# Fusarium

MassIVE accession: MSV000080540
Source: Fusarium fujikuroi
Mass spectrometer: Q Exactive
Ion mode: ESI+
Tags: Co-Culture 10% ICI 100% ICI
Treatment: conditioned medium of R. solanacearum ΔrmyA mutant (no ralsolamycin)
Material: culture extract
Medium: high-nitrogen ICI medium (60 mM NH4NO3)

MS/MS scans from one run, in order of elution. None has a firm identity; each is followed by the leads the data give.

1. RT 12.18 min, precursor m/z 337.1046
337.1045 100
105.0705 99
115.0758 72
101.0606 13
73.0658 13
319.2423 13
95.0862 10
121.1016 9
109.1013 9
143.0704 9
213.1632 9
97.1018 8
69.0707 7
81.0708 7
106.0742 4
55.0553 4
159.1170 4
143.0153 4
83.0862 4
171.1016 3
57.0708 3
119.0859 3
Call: Ion formula probably C18H18NaO5+.
Peaks: 69.0707: C5H9+; 73.0658: C4H9O+; 81.0708: C6H9+; 95.0862: C7H11+; 97.1018: C7H13+; 101.0606: C5H9O2+; 105.0705: C8H9+; 109.1013: C8H13+; 115.0758: C6H11O2+; 121.1016: C9H13+; 337.1045: C18H18NaO5+ precursor

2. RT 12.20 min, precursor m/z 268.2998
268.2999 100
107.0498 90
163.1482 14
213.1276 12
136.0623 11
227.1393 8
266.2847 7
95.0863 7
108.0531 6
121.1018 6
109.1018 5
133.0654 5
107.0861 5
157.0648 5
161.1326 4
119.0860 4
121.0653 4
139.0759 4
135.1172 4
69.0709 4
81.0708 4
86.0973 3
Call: The ion is C18H38N+. Much of the strong signal is not assigned to this ion.

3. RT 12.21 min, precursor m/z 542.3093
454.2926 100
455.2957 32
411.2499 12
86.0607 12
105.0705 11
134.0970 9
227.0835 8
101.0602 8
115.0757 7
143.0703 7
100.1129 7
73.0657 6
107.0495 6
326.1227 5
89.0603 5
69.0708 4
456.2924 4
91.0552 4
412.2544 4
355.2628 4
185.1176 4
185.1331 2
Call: Likely formula C29H45NO7 ([M+Na]+, ion C29H45NNaO7+). This ion alone may not settle the call.
Peaks: 69.0708: C5H9+; 73.0657: C4H9O+; 86.0607: C4H8NO+; 100.1129: C6H14N+; 101.0602: C5H9O2+; 105.0705: C8H9+; 107.0495: C7H7O+; 115.0757: C6H11O2+; 134.0970: C9H12N+; 411.2499: C24H36NaO4+; 454.2926: C26H41NNaO4+ (C3H4O3 lost)

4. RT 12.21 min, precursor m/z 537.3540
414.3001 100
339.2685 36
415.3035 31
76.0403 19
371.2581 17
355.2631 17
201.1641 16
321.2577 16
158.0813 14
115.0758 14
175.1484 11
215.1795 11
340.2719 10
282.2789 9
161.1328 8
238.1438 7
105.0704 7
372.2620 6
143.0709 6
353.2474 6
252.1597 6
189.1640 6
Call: Likely CC(CCC(=O)NCC(=O)O)C1CCC2C3C(O)CC4CC(NC(CO)C(=O)O)CCC4(C)C3CCC12C or a close isomer (C29H48N2O7, [M+H]+). Class: Steroids and steroid derivatives.
Peaks: 76.0403: C2H6NO2+; 105.0704: C8H9+; 115.0758: C6H11O2+; 158.0813: C7H12NO3+; 161.1328: C12H17+; 175.1484: C13H19+; 189.1640: C14H21+; 201.1641: C15H21+; 215.1795: C16H23+; 238.1438: C13H20NO3+; 252.1597: C14H22NO3+; 282.2789: C18H36NO+; 339.2685: C24H35O+; 355.2631: C24H35O2+; 371.2581: C24H35O3+; 414.3001: C26H40NO3+

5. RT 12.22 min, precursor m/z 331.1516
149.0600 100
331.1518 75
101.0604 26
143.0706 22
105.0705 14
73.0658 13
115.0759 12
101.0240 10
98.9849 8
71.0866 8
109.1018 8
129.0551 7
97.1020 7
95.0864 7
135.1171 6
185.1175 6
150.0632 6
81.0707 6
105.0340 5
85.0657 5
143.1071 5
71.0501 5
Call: Ion formula probably C17H24NaO5+.
Peaks: 71.0501: C4H7O+; 71.0866: C5H11+; 73.0658: C4H9O+; 81.0707: C6H9+; 85.0657: C5H9O+; 95.0864: C7H11+; 97.1020: C7H13+; 101.0240: C4H5O3+; 101.0604: C5H9O2+; 105.0340: C7H5O+; 105.0705: C8H9+; 109.1018: C8H13+; 115.0759: C6H11O2+; 129.0551: C6H9O3+; 135.1171: C10H15+; 143.1071: C8H15O2+; 149.0600: C9H9O2+; 185.1175: C10H17O3+; 331.1518: C17H24NaO5+ precursor

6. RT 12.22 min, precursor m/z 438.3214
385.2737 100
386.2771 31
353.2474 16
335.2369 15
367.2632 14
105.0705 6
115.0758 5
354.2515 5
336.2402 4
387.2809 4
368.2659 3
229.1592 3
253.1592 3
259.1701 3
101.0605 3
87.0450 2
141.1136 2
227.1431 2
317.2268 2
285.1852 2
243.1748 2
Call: Tentatively COC(=O)CCC(C)C1CCC2C3C(O)CC4CC(=O)CCC4(C)C3CC(O)C12C (C25H40O5, [M+NH4]+). Class: Steroids and steroid derivatives.
Peaks: 105.0705: C8H9+; 115.0758: C6H11O2+; 335.2369: C24H31O+; 353.2474: C24H33O2+ (CH11NO3 lost); 367.2632: C25H35O2+ (H9NO3 lost); 385.2737: C25H37O3+ (2 H2O + NH3 lost)
Candidates for C25H40O5 [M+NH4]+, with the chance of each: COC(=O)CCC(C)C1CCC2C3C(O)CC4CC(=O)CCC4(C)C3CC(O)C12C 0.53; other 0.47

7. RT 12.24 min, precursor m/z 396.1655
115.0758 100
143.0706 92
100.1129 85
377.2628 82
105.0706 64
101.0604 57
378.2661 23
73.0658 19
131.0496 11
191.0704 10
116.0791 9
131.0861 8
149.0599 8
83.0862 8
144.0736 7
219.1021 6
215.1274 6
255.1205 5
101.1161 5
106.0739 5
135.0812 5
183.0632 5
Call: By mass alone: 135.0812 C9H11O+, 131.0861 C10H11+, 105.0706 C8H9+, 101.0604 C5H9O2+, 100.1129 C6H14N+, 83.0862 C6H11+, 73.0658 C4H9O+. Candidate ion formulas, none certain: C19H26NO8+ 0.39.

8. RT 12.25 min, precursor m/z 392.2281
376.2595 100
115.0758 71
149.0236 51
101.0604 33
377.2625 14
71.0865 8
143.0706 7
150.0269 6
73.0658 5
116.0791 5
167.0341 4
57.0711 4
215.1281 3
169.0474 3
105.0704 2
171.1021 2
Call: Likely formula C18H30O8 ([M+NH4]+, ion C18H34NO8+).
Peaks: 71.0865: C5H11+; 73.0658: C4H9O+; 101.0604: C5H9O2+; 115.0758: C6H11O2+; 149.0236: C8H5O3+

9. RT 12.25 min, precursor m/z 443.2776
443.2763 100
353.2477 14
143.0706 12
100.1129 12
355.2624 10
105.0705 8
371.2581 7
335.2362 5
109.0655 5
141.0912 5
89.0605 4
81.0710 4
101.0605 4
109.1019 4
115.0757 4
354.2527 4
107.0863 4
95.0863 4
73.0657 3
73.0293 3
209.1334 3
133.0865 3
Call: Likely formula C25H40O5 ([M+Na]+, ion C25H40NaO5+). Class: Steroids and steroid derivatives. This ion alone may not settle the call.
Peaks: 73.0293: C3H5O2+; 73.0657: C4H9O+; 81.0710: C6H9+; 95.0863: C7H11+; 101.0605: C5H9O2+; 105.0705: C8H9+; 107.0863: C8H11+; 109.0655: C7H9O+; 109.1019: C8H13+; 115.0757: C6H11O2+; 141.0912: C8H13O2+; 209.1334: C16H17+; 443.2763: C25H40NaO5+ precursor

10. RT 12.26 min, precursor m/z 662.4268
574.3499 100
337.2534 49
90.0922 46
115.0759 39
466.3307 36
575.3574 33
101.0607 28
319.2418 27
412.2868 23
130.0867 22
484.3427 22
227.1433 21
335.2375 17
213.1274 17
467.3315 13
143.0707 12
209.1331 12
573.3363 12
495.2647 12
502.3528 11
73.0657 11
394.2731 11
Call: Candidate ion formulas, none certain: C37H60NO9+ 0.80. Under C37H60NO9+: assigned ions: 575.3574 C33H51O8+, 502.3528 C30H48NO5+, 484.3427 C30H46NO4+, 412.2868 C26H38NO3+, 337.2534 C24H33O+, 335.2375 C24H31O+, 319.2418 C24H31+, 227.1433 C16H19O+, 213.1274 C15H17O+, 209.1331 C16H17+, 130.0867 C6H12NO2+, 115.0759 C6H11O2+, 101.0607 C5H9O2+, 90.0922 C4H12NO+, 73.0657 C4H9O+.

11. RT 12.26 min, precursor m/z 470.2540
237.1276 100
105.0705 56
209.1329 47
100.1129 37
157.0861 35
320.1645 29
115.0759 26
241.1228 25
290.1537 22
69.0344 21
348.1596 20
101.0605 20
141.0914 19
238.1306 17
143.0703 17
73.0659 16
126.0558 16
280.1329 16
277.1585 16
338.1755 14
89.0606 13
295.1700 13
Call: Ion formula probably C27H36NO6+. This spectrum alone may not be enough to confirm it.
Peaks: 69.0344: C4H5O+; 73.0659: C4H9O+; 100.1129: C6H14N+; 101.0605: C5H9O2+; 105.0705: C8H9+; 115.0759: C6H11O2+; 126.0558: C6H8NO2+; 141.0914: C8H13O2+; 157.0861: C8H13O3+; 209.1329: C16H17+; 237.1276: C17H17O+; 241.1228: C16H17O2+; 277.1585: C20H21O+; 280.1329: C18H18NO2+; 290.1537: C20H20NO+; 295.1700: C20H23O2+; 320.1645: C21H22NO2+; 338.1755: C21H24NO3+; 348.1596: C19H24O6+•

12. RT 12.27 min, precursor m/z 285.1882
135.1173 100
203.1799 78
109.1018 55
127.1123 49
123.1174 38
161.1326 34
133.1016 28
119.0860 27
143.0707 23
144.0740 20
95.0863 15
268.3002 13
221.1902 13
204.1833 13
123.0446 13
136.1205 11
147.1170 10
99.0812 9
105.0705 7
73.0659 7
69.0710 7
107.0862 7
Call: By mass alone: 135.1173 C10H15+, 123.1174 C9H15+, 109.1018 C8H13+, 107.0862 C8H11+, 99.0812 C6H11O+, 95.0863 C7H11+, 73.0659 C4H9O+, 69.0710 C5H9+. Candidate ion formulas, none certain: C16H29O2S+ 0.18.

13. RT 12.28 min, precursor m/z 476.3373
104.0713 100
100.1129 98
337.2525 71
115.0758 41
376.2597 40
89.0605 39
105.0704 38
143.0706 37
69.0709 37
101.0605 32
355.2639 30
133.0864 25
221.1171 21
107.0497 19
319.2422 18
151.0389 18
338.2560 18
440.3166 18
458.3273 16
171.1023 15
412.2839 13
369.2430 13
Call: Likely formula C28H45NO5 ([M+H]+, ion C28H46NO5+). Class: Steroids and steroid derivatives.
Peaks: 69.0709: C5H9+; 100.1129: C6H14N+; 101.0605: C5H9O2+; 104.0713: C4H10NO2+; 105.0704: C8H9+; 107.0497: C7H7O+; 115.0758: C6H11O2+; 151.0389: C8H7O3+; 171.1023: C9H15O3+; 221.1171: C13H17O3+; 355.2639: C24H35O2+; 412.2839: C26H38NO3+ (C2H8O2 lost); 440.3166: C28H42NO3+ (2 H2O lost); 458.3273: C28H44NO4+ (H2O lost)

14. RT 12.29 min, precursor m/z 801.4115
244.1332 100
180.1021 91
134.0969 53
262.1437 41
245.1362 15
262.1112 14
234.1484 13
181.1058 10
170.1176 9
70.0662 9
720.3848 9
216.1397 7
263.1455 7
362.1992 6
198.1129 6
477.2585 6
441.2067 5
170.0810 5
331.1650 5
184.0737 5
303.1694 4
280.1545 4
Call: By mass alone: 134.0969 C9H12N+, 70.0662 C4H8N+.

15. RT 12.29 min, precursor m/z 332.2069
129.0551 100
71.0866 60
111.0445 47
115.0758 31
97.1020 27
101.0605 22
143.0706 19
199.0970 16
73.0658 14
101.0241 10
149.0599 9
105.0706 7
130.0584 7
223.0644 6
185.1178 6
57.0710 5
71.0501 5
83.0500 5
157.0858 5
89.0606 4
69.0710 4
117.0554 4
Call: Likely formula C16H26O6 ([M+NH4]+, ion C16H30NO6+).
Peaks: 57.0710: C4H9+; 69.0710: C5H9+; 71.0501: C4H7O+; 71.0866: C5H11+; 73.0658: C4H9O+; 83.0500: C5H7O+; 89.0606: C4H9O2+; 97.1020: C7H13+; 101.0241: C4H5O3+; 101.0605: C5H9O2+; 105.0706: C8H9+; 111.0445: C6H7O2+; 115.0758: C6H11O2+; 129.0551: C6H9O3+; 149.0599: C9H9O2+; 157.0858: C8H13O3+; 185.1178: C10H17O3+; 199.0970: C10H15O4+
